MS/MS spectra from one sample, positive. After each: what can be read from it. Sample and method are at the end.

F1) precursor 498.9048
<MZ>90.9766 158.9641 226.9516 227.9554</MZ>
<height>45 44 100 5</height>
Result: Reads as salt cluster ion (C7H3O10F6Na6+). Retention 21.4 min.

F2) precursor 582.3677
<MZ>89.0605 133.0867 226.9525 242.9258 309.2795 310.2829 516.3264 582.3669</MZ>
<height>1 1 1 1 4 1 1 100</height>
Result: Unassigned. Retention 20.1 min.

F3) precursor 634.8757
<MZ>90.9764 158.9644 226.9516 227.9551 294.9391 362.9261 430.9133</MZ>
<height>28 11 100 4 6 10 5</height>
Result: Reads as inorganic or metal-containing ion. Retention 21.4 min.

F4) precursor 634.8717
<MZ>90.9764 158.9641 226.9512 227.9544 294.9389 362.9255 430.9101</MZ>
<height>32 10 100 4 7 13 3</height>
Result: Reads as inorganic or metal-containing ion. Retention 21.5 min.

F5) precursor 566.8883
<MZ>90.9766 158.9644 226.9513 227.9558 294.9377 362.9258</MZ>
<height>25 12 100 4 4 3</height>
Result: Reads as inorganic or metal-containing ion. Retention 20.8 min.

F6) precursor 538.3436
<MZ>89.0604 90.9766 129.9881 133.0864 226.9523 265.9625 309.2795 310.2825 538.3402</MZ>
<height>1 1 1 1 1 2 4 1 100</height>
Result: Unknown. Retention 20.1 min.

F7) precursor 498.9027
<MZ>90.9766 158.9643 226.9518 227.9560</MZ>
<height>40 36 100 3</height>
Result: Reads as salt cluster ion (C7H3O10F6Na6+). Retention 21.6 min.

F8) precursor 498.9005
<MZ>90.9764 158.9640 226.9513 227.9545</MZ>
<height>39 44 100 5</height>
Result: Reads as salt cluster ion (C7H3O10F6Na6+). Retention 21.0 min.

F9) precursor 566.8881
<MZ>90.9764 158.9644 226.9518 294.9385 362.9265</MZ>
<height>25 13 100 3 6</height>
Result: Reads as inorganic or metal-containing ion. Retention 21.3 min.

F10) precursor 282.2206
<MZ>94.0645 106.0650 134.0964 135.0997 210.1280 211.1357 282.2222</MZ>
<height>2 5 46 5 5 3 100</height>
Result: [M+H]+ of C20H27N; best candidate, uncertain: N-phenyl-4-(2,4,4-trimethylpentan-2-yl)aniline, CC(C)(C)CC(C)(C)c1ccc(Nc2ccccc2)cc1. Likely class: Benzene and substituted derivatives. Retention 19.0 min.
Chance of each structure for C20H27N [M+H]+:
- N-phenyl-4-(2,4,4-trimethylpentan-2-yl)aniline, CC(C)(C)CC(C)(C)c1ccc(Nc2ccccc2)cc1, p=0.58
- DBDPA, CC(C)(C)c1ccc(Nc2ccc(C(C)(C)C)cc2)cc1, p=0.10
- 4-(2-methylheptan-2-yl)-N-phenylaniline, CCCCCC(C)(C)c1ccc(Nc2ccccc2)cc1, p=0.06
- other, p=0.26

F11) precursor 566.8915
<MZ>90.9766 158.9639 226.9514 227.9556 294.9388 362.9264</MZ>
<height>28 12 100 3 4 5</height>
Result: Reads as inorganic or metal-containing ion. Retention 21.5 min.

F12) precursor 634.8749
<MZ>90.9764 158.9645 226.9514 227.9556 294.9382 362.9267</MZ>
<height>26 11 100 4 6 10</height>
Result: Reads as inorganic or metal-containing ion. Retention 21.1 min.

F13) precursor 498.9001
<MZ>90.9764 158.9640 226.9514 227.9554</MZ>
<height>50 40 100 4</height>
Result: Reads as salt cluster ion (C7H3O10F6Na6+). Retention 21.2 min.

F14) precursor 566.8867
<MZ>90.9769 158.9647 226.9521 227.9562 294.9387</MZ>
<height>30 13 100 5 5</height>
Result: Reads as inorganic or metal-containing ion. Retention 20.5 min.

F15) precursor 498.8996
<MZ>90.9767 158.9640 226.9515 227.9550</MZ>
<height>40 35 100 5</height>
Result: Reads as salt cluster ion (C7H3O10F6Na6+). Retention 21.6 min.

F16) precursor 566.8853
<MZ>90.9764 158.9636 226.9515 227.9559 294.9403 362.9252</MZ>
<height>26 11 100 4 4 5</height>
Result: Reads as inorganic or metal-containing ion. Retention 21.1 min.

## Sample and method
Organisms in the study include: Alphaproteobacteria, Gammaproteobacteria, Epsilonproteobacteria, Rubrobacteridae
Mass spectrometer: maXis
Sample: material: bacterial cells; extract: acetone extract of biomass; method: C18 reversed phase, positive ESI, maXis QToF
Project: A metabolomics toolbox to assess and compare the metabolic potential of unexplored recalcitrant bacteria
